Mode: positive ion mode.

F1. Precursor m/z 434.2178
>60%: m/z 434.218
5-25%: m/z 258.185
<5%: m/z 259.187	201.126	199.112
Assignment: [M+H]+ of C23H31NO7; a weak lead is dextrorphan O-glucuronide, CN1CCC23CCCCC2C1Cc1ccc(OC2OC(C(=O)O)C(O)C(O)C2O)cc13 or something close to it. Likely class: Morphinans. Estimated probability 0.68. It comes off at 2.2 min.
Assigned peaks: 434.218 precursor | 258.185 C17H24NO+ (C6H8O6 lost) | 201.126 C14H17O+ | 199.112 C14H15O+
Possible structures for C23H31NO7 [M+H]+ (probability): dextrorphan O-glucuronide, CN1CCC23CCCCC2C1Cc1ccc(OC2OC(C(=O)O)C(O)C(O)C2O)cc13, p=68% | C[N+]1(C2OC(C(=O)[O-])C(O)C(O)C2O)CCC23CCCCC2C1Cc1ccc(O)cc13 (in silico), p=3% | something else, p=29%

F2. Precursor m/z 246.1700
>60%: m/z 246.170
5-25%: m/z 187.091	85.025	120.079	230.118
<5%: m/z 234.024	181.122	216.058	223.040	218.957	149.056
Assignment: Ion formula probably C12H24NO4+. It comes off at 2.1 min.

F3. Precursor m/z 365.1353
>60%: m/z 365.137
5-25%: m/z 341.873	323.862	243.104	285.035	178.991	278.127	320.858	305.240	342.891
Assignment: Ion formula probably C20H22NaO5+. This ion alone may not settle the call. It comes off at 1.9 min.

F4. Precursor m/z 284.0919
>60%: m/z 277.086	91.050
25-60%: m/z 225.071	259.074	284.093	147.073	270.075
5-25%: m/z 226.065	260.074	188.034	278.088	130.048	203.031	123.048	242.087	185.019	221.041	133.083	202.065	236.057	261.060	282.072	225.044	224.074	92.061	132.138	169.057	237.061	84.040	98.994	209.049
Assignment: Ion formula probably C16H14NO4+. This ion alone may not settle the call. Much of the strong signal is not assigned to this ion. It comes off at 2.2 min.

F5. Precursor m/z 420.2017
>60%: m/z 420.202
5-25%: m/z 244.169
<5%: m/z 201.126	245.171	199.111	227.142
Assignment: [M+H]+ of C22H29NO7; a weak lead is O=C(O)C1OC(Oc2ccc3c(c2)C24CCCCC2C(C3)NCC4)C(O)C(O)C1O or something close to it. Likely class: Morphinans. Estimated probability 0.68. It comes off at 2.1 min.
Assigned peaks: 420.202 precursor | 244.169 C16H22NO+ (C6H8O6 lost) | 227.142 C16H19O+ (C6H11NO6 lost) | 201.126 C14H17O+ | 199.111 C14H15O+
Possible structures for C22H29NO7 [M+H]+ (probability): O=C(O)C1OC(Oc2ccc3c(c2)C24CCCCC2C(C3)NCC4)C(O)C(O)C1O, p=68% | O=C(O)C1OC(Oc2ccc3c(c2)C24CCNC(CC2)CC4CC3)C(O)C(O)C1O, p=4% | something else, p=28%

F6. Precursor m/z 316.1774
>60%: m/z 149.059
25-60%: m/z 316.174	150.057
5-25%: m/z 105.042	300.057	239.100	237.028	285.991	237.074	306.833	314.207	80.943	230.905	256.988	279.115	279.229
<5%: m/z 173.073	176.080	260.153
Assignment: [M+NH4]+ of C15H22O6; best candidate, uncertain: 2-[2-[2-(2-hydroxyethoxy)ethoxy]ethoxy]ethyl benzoate, O=C(OCCOCCOCCOCCO)c1ccccc1. A better scan would help confirm this. Estimated probability 0.62. It comes off at 2.1 min.
Assigned peaks: 316.174 precursor | 149.059 C9H9O2+ (C6H17NO4 lost)
Possible structures for C15H22O6 [M+NH4]+ (probability): 2-[2-[2-(2-hydroxyethoxy)ethoxy]ethoxy]ethyl benzoate, O=C(OCCOCCOCCOCCO)c1ccccc1, p=62% | something else, p=38%

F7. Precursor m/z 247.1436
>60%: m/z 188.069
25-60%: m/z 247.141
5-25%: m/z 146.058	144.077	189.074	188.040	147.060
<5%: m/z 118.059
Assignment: Ion formula probably C14H19N2O2+. A better scan would help confirm this. Estimated probability 0.88. It comes off at 2.0 min.
Assigned peaks: 247.141 precursor | 188.069 C11H10NO2+ (C3H9N lost) | 146.058 C9H8NO+ (C5H11NO lost)

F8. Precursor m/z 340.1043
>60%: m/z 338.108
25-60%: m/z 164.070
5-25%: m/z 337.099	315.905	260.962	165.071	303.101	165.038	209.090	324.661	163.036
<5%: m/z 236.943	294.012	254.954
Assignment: Ion formula probably C15H18NO8+. A better scan would help confirm this. Much of the strong signal is not assigned to this ion. It comes off at 1.9 min.

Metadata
Organism: Homo sapiens
Instrument: maXis
Material: urine
Clinical group: healthy
Study: DrugMetabolism
Keywords: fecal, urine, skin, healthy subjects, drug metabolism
